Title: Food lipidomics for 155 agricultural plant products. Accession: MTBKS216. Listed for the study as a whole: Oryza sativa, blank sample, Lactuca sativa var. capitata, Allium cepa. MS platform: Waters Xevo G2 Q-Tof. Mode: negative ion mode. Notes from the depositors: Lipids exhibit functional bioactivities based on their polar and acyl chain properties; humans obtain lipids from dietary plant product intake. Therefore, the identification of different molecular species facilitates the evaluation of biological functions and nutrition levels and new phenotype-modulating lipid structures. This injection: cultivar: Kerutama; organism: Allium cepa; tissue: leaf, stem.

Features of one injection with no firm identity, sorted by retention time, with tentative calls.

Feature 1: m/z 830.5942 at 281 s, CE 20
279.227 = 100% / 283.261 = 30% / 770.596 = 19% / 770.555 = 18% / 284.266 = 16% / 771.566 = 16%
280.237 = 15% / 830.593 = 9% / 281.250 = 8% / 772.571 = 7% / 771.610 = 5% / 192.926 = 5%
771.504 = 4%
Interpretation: The ion is C45H85NO10P-. A better scan would help confirm this.

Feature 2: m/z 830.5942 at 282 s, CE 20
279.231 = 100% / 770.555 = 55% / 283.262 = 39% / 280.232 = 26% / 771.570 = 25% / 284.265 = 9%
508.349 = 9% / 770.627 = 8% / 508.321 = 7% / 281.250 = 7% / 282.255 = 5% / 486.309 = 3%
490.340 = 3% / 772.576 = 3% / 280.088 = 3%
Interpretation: Tentatively the lipid PC 36:2 (C44H84NO8P, [M+HCOO]-). Confidence 0.55.

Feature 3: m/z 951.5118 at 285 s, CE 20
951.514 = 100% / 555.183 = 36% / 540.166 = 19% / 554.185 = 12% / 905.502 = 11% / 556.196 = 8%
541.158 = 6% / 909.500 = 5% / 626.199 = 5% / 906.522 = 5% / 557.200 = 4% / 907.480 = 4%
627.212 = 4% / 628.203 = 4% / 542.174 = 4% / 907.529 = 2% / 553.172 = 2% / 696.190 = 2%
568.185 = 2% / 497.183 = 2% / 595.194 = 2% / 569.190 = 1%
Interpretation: Precursor loses C2H2O to 909.500, CH2O2 to 905.502. Formula: undetermined. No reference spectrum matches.

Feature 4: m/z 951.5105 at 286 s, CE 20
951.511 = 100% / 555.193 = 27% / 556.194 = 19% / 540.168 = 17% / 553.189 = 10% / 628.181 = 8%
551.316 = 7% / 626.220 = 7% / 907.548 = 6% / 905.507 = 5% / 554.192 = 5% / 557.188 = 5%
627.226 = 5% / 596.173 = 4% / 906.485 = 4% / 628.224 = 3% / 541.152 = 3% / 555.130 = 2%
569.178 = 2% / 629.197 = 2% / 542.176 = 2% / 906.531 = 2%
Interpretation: Precursor loses CH3NO to 906.485, CH2O2 to 905.507. Formula: undetermined. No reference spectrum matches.

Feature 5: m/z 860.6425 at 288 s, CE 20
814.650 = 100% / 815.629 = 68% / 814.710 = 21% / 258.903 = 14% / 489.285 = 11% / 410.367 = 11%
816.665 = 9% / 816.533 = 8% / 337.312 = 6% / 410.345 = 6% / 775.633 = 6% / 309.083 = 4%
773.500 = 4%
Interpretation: The ion is C47H90NO12-.

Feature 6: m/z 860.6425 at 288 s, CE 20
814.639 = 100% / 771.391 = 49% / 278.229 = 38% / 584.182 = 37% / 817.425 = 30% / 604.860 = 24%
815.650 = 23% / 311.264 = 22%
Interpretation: The ion is C47H90NO12-. A better scan would help confirm this. Some main peaks are unassigned, so the spectrum may be mixed.

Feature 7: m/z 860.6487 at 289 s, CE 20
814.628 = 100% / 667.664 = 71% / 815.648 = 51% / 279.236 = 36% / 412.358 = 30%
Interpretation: Best ion formula, uncertain: C47H90NO12-. Confidence 0.53.

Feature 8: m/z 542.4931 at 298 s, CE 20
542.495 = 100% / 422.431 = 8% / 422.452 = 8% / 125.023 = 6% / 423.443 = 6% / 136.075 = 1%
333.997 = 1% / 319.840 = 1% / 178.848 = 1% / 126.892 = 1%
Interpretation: Best ion formula, uncertain: C36H64NO2-.

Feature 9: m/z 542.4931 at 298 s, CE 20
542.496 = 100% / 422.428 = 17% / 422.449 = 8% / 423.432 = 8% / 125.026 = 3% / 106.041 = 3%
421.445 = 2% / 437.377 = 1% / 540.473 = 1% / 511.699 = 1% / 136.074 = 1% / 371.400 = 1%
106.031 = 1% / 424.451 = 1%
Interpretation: Best ion formula, uncertain: C36H64NO2-. A better scan would help confirm this.

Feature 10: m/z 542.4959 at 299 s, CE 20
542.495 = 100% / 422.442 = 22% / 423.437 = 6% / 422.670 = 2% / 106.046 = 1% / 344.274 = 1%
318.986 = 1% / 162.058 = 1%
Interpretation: Best ion formula, uncertain: C36H64NO2-. A better scan would help confirm this.

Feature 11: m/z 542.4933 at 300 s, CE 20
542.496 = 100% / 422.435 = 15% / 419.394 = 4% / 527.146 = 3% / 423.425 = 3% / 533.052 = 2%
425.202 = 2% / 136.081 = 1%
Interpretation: Tentatively N-[2-(4-hydroxyphenyl)ethyl]octacosanamide, CCCCCCCCCCCCCCCCCCCCCCCCCCCC(=O)NCCc1ccc(O)cc1 or a related isomer (C36H65NO2, [M-H]-). Confidence 0.66.
Chance of each structure for C36H65NO2 [M-H]-: N-[2-(4-hydroxyphenyl)ethyl]octacosanamide, CCCCCCCCCCCCCCCCCCCCCCCCCCCC(=O)NCCc1ccc(O)cc1: 0.66; CCCCCCCCCCCCCCCCCCCCCCCCCCCC(=O)NCCc1cccc(O)c1 (in silico): 0.03; not listed: 0.31

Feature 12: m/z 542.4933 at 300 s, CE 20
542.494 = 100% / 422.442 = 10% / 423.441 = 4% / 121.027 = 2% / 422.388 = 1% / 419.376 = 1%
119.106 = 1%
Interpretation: Best ion formula, uncertain: C36H64NO2-. A better scan would help confirm this.

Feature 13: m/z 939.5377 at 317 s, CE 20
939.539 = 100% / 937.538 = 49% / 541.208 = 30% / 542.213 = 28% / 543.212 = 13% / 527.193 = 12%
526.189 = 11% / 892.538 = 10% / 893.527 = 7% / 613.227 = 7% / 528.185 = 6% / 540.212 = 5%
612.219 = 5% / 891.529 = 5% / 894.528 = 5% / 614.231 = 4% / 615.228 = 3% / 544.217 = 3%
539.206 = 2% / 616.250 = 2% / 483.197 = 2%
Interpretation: Precursor loses CH2O2 to 893.527, CH4S to 891.529. Formula: undetermined. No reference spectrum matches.

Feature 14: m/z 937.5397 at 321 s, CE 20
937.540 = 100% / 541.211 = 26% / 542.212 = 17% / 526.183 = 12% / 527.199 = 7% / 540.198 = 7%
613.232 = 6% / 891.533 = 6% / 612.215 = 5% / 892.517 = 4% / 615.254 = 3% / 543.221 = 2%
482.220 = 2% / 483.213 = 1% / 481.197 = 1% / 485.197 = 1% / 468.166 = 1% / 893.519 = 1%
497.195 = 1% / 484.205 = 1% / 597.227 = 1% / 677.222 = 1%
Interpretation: Precursor loses CH3NO to 892.517, CH2O2 to 891.533. Formula: undetermined. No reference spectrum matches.

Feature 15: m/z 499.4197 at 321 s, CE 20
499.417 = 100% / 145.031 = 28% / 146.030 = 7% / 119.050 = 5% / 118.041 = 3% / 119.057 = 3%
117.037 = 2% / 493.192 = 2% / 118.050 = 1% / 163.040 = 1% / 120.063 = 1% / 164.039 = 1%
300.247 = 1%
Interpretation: Peaks explained: 163.040 C9H7O3-, 119.050 C8H7O-. The ion is C33H55O3-.

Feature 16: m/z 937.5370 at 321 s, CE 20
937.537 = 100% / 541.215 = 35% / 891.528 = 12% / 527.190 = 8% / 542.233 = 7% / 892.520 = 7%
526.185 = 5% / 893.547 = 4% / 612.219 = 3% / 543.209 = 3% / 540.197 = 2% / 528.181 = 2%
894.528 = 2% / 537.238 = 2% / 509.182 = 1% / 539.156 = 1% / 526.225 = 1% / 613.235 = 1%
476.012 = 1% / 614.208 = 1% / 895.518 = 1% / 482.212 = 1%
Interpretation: Precursor loses CO2 to 893.547, CH2O2 to 891.528. Formula: undetermined. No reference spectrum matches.

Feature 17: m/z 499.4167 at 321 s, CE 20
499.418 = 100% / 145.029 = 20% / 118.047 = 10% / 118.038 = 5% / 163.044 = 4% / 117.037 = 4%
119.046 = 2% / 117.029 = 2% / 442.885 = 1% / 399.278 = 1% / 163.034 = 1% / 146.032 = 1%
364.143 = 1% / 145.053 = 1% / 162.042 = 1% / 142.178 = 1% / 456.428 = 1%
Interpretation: The ion is C33H55O3-. A better scan would help confirm this.

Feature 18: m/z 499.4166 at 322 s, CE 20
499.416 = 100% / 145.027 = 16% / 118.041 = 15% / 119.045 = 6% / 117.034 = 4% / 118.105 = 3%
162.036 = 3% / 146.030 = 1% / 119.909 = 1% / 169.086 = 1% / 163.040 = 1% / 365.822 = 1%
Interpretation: The ion is C33H55O3-. A better scan would help confirm this.

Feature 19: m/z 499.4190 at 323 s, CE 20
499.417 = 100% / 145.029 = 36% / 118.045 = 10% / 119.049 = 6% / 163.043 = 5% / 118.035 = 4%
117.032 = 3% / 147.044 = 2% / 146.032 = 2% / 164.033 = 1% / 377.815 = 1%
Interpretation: Tentatively tetracosyl 3-(4-hydroxyphenyl)prop-2-enoate, CCCCCCCCCCCCCCCCCCCCCCCCOC(=O)C=Cc1ccc(O)cc1 or a related isomer (C33H56O3, [M-H]-). A better scan would help confirm this. Confidence 0.59.
Chance of each structure for C33H56O3 [M-H]-: tetracosyl 3-(4-hydroxyphenyl)prop-2-enoate, CCCCCCCCCCCCCCCCCCCCCCCCOC(=O)C=Cc1ccc(O)cc1: 0.59; not listed: 0.41

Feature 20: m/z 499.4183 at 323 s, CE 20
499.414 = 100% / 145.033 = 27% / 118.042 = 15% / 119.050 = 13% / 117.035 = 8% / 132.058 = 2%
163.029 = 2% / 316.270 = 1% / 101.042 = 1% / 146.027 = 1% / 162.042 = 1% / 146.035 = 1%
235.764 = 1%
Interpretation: The ion is C33H55O3-. Confidence 0.92.

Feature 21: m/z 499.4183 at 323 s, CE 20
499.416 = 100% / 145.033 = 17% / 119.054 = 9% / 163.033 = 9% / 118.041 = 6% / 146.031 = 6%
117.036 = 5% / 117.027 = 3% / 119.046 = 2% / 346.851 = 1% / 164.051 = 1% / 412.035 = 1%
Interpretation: Best ion formula, uncertain: C33H55O3-. A better scan would help confirm this.

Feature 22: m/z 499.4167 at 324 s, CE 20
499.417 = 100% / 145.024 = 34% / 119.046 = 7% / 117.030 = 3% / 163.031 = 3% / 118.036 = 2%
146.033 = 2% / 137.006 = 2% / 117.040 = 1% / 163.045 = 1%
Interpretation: Best ion formula, uncertain: C33H55O3-. A better scan would help confirm this.
